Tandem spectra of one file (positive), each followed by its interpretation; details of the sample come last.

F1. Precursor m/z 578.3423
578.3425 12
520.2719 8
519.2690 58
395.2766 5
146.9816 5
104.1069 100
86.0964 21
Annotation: A weak lead: LPC 18:0;O2, C26H54NO9P, [M+Na]+. Estimated probability 0.61. RT 160 s.
Peak assignments: m/z 86.0964 C5H12N+; m/z 104.1069 C5H14NO+; m/z 146.9816 C2H5NaO4P+; m/z 395.2766 C21H40NaO5+ (loss of C5H14NO4P); m/z 519.2690 C23H45NaO9P+ (loss of C3H9N); m/z 578.3425 C26H54NNaO9P+ precursor

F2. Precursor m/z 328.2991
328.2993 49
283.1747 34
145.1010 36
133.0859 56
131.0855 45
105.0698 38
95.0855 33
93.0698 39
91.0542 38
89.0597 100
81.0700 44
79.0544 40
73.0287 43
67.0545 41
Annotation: Best ion formula, uncertain: C23H38N+. Estimated probability 0.70. RT 163 s.
Peak assignments: m/z 67.0545 C5H7+; m/z 79.0544 C6H7+; m/z 81.0700 C6H9+; m/z 91.0542 C7H7+; m/z 93.0698 C7H9+; m/z 95.0855 C7H11+; m/z 105.0698 C8H9+; m/z 131.0855 C10H11+ (loss of C13H27N); m/z 145.1010 C11H13+ (loss of C12H25N); m/z 328.2993 C23H38N+ precursor

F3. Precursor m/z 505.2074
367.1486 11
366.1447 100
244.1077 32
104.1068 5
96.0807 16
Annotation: Low-mass fragments fit 104.1068 C5H14NO+, 96.0807 C6H10N+. RT 156 s.

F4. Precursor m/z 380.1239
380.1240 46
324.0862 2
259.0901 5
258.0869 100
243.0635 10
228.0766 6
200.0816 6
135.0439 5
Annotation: Tentative formulas, best first: C20H18N3O5+ 0.60. If right, neutral C20H17N3O5, [M+H]+. Under C20H18N3O5+: peaks explained: 258.0869 C13H12N3O3+, 228.0766 C12H10N3O2+, 200.0816 C11H10N3O+, 135.0439 C8H7O2+. RT 159 s.

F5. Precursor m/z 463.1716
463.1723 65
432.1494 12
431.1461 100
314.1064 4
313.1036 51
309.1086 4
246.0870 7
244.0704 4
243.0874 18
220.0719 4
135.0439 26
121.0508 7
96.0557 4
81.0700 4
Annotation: Mass differences fit CH4O to 431.1461. Low-mass fragments fit 121.0508 C5H5N4+. Tentative formulas, best first: C23H23N6O5+ 0.22. RT 162 s.

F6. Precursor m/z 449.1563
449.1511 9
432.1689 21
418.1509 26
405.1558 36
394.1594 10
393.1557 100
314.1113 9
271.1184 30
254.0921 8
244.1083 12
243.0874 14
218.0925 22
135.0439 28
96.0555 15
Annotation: C22H21N6O5+; most likely C22H20N6O5 as [M+H]+. No structure assigned. A better scan would help confirm this. Estimated probability 0.83. RT 155 s.
Peak assignments: m/z 96.0555 C4H6N3+; m/z 135.0439 C8H7O2+; m/z 218.0925 C11H12N3O2+; m/z 243.0874 C12H11N4O2+; m/z 244.1083 C13H14N3O2+; m/z 254.0921 C14H12N3O2+ (loss of C8H9N3O3); m/z 271.1184 C14H15N4O2+ (loss of C8H6N2O3); m/z 393.1557 C21H21N4O4+ (loss of CN2O)

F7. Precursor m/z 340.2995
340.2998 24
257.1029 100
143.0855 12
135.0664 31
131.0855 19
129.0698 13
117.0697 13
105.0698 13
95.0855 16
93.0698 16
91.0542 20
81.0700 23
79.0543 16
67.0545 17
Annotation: Best ion formula, uncertain: C24H38N+. Estimated probability 0.59. RT 161 s.
Peak assignments: m/z 67.0545 C5H7+; m/z 79.0543 C6H7+; m/z 81.0700 C6H9+; m/z 91.0542 C7H7+; m/z 93.0698 C7H9+; m/z 95.0855 C7H11+; m/z 105.0698 C8H9+; m/z 117.0697 C9H9+; m/z 129.0698 C10H9+; m/z 131.0855 C10H11+; m/z 143.0855 C11H11+ (loss of C13H27N); m/z 340.2998 C24H38N+ precursor

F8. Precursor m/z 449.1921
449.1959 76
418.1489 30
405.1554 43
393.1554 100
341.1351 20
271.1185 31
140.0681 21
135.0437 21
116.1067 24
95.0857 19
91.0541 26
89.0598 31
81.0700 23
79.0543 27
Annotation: Tentative formulas, best first: C22H29N2O8+ 0.53. If right, neutral C22H28N2O8, [M+H]+. Under C22H29N2O8+: assigned ions: 418.1489 C21H24NO8+, 405.1554 C21H25O8+, 393.1554 C20H25O8+, 341.1351 C15H21N2O7+, 271.1185 C13H19O6+, 135.0437 C8H7O2+, 116.1067 C6H14NO+, 95.0857 C7H11+, 91.0541 C7H7+, 89.0598 C4H9O2+, 81.0700 C6H9+, 79.0543 C6H7+. RT 158 s.

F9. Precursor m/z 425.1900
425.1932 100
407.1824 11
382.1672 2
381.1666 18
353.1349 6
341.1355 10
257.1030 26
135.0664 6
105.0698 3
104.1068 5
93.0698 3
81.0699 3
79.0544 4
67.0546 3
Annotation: Best ion formula, uncertain: C21H25N6O4+. Estimated probability 0.76. RT 159 s.
Peak assignments: m/z 67.0546 C5H7+; m/z 79.0544 C6H7+; m/z 81.0699 C6H9+; m/z 93.0698 C7H9+; m/z 104.1068 C5H14NO+; m/z 105.0698 C8H9+; m/z 135.0664 C6H7N4+; m/z 257.1030 C13H13N4O2+ (loss of C8H12N2O2); m/z 341.1355 C16H17N6O3+ (loss of C5H8O); m/z 353.1349 C17H17N6O3+ (loss of C4H8O); m/z 381.1666 C19H21N6O3+ (loss of C2H4O); m/z 407.1824 C21H23N6O3+ (loss of H2O); m/z 425.1932 C21H25N6O4+ precursor

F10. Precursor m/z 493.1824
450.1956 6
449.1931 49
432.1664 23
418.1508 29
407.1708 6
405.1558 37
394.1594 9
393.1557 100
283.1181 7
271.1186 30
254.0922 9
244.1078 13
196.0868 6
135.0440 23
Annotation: Mass differences fit CO2 to 449.1931, C2H5NO2 to 418.1508. RT 156 s.

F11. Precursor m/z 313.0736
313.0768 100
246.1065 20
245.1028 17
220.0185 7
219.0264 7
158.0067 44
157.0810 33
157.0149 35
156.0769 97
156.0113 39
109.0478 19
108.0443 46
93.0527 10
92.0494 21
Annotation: Low-mass fragments fit 156.0769 C6H10N3O2+, 108.0443 C6H6NO+, 92.0494 C6H6N+. RT 158 s.

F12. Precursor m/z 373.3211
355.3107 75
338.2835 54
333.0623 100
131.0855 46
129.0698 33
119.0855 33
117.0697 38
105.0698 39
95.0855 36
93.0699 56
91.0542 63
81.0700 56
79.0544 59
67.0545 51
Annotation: C24H41N2O+; most likely C24H40N2O as [M+H]+. No structure assigned. Estimated probability 0.85. RT 156 s.
Peak assignments: m/z 67.0545 C5H7+; m/z 79.0544 C6H7+; m/z 81.0700 C6H9+; m/z 91.0542 C7H7+; m/z 93.0699 C7H9+; m/z 95.0855 C7H11+; m/z 105.0698 C8H9+; m/z 117.0697 C9H9+; m/z 119.0855 C9H11+; m/z 129.0698 C10H9+; m/z 131.0855 C10H11+; m/z 338.2835 C24H36N+ (loss of H2O + NH3); m/z 355.3107 C24H39N2+ (loss of H2O)

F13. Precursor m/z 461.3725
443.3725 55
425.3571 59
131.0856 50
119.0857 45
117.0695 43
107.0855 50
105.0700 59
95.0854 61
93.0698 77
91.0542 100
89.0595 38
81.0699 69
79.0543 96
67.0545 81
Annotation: Low-mass fragments fit 131.0856 C10H11+, 119.0857 C9H11+, 117.0695 C9H9+, 107.0855 C8H11+, 105.0700 C8H9+, 95.0854 C7H11+, 93.0698 C7H9+, 91.0542 C7H7+, 89.0595 C4H9O2+, 81.0699 C6H9+, 79.0543 C6H7+, 67.0545 C5H7+. Commonly read as 91.0542 (benzyl or tropylium), 89.0595 (polyethylene glycol unit), though other structures fit. RT 159 s.

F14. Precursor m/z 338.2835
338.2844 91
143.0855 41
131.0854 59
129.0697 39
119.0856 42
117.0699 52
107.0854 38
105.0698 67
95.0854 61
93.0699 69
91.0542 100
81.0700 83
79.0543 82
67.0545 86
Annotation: Tentative formulas, best first: C24H36N+ 0.89. Under C24H36N+: main product ions: 143.0855 C11H11+, 131.0854 C10H11+, 129.0697 C10H9+, 119.0856 C9H11+, 117.0699 C9H9+, 107.0854 C8H11+, 105.0698 C8H9+, 95.0854 C7H11+, 93.0699 C7H9+, 91.0542 C7H7+, 81.0700 C6H9+, 79.0543 C6H7+, 67.0545 C5H7+. RT 157 s.

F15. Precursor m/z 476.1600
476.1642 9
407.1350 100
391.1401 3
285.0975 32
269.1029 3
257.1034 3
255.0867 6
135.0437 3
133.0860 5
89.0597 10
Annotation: Low-mass fragments fit 133.0860 C6H13O3+, 89.0597 C4H9O2+. RT 157 s.

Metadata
Source given for the study: environmental samples
Instrument: Q Exactive
Preparation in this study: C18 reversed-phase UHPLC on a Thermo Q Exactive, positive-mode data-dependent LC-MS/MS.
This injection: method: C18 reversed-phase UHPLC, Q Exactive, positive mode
Project: EMP 500 Metabolomics
